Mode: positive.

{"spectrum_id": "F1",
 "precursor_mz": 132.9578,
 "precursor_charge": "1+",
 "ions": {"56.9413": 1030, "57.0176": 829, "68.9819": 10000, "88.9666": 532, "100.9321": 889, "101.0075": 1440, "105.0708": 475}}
Reads as inorganic or metal-containing ion. Confidence 0.80. RT 11.5 min.

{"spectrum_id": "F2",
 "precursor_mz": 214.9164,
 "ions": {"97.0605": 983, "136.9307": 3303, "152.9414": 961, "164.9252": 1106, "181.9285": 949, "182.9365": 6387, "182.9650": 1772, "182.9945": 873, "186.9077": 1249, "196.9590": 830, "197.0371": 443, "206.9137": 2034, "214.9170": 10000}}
Reads as inorganic or metal-containing ion. Confidence 0.65. RT 11.6 min.

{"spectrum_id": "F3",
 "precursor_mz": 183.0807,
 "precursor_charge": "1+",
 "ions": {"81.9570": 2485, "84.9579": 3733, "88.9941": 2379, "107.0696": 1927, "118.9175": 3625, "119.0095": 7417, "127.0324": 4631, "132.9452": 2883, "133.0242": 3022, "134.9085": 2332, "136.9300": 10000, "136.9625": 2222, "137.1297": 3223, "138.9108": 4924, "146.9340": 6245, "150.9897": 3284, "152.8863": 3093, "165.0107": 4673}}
Unknown. RT 11.6 min.

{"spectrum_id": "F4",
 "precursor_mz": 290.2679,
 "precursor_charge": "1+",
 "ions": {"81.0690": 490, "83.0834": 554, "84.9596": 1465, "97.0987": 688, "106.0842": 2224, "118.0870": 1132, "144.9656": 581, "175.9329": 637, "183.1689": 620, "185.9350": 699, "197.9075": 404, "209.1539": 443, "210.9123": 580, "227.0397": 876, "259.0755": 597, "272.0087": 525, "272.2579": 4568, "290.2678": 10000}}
Best ion formula, uncertain: C16H36NO3+. RT 11.7 min.

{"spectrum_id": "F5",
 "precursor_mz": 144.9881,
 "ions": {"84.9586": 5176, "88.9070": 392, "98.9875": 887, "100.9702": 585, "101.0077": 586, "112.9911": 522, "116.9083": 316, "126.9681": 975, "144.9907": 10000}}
Reads as inorganic or metal-containing ion. Confidence 0.80. RT 11.7 min.

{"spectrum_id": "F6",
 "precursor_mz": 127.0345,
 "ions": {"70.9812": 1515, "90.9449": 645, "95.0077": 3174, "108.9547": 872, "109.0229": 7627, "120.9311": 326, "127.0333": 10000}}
Mass differences fit H2O to 109.0229, CH4O to 95.0077. RT 11.8 min.

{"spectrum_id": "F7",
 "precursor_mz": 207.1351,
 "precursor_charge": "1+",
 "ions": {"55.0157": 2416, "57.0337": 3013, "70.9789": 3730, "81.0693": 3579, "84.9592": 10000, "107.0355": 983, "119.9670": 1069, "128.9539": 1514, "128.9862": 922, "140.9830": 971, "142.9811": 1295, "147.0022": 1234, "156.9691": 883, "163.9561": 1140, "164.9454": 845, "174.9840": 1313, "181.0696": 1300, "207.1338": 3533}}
Unknown. RT 11.8 min.

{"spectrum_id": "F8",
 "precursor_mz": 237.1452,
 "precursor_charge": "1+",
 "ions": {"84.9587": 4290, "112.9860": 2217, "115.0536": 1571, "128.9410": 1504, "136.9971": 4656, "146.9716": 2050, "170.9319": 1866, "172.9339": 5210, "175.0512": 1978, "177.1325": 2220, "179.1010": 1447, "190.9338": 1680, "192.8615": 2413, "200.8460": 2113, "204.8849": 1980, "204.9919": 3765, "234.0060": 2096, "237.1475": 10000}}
No confident match or formula. RT 11.9 min.

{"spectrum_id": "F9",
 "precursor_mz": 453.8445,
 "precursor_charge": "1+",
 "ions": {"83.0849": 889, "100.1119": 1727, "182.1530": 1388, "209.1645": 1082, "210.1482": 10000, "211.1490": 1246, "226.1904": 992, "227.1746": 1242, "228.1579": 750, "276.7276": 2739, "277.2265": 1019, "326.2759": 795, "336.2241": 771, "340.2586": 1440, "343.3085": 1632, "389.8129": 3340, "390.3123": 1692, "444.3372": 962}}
Not annotated. RT 12.0 min.

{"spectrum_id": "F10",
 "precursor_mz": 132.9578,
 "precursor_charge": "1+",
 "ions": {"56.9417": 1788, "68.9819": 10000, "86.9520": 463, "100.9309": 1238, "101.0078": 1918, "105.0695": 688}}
Reads as inorganic or metal-containing ion. Confidence 0.80. RT 12.1 min.

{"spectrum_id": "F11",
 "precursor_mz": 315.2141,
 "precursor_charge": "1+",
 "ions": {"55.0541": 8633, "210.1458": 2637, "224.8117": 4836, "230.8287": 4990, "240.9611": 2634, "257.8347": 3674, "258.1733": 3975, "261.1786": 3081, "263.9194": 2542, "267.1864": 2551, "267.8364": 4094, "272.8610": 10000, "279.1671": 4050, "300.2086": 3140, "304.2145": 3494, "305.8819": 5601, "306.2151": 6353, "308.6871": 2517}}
No confident match or formula. RT 12.1 min.

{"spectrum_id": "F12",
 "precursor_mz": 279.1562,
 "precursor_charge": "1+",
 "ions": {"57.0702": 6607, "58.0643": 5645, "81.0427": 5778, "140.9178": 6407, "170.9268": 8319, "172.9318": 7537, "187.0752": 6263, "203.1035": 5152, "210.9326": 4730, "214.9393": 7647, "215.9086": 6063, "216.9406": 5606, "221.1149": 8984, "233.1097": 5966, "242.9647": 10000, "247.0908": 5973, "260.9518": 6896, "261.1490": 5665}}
Unknown. RT 12.1 min.

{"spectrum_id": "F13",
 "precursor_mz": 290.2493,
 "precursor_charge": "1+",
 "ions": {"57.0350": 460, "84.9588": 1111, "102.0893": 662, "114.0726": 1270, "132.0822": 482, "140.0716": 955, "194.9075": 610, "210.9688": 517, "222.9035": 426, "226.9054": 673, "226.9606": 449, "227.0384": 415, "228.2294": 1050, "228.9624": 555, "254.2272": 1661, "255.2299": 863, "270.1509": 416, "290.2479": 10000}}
Mass differences fit 2 H2O to 254.2272. RT 12.2 min.

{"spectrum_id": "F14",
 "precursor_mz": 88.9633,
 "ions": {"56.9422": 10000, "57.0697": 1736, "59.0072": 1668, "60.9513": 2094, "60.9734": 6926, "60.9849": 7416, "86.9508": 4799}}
Reads as inorganic or metal-containing ion. Confidence 0.80. RT 12.2 min.

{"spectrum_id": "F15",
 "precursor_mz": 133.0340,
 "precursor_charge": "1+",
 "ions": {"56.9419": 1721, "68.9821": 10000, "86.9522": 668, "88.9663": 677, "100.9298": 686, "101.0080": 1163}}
Likely magnesium adduct ion: MgC3H9O4+. Confidence 0.74. RT 12.2 min.

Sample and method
Source: Mus musculus
Acquired on: 6545 Q-TOF LC/MS
This injection: treatment: untreated; latitude and longitude as deposited: 40.00 N, 83.02 W; extract: chloroform-methanol-water (1:3:1); health: healthy; material: bronchoalveolar lavage fluid
Dataset: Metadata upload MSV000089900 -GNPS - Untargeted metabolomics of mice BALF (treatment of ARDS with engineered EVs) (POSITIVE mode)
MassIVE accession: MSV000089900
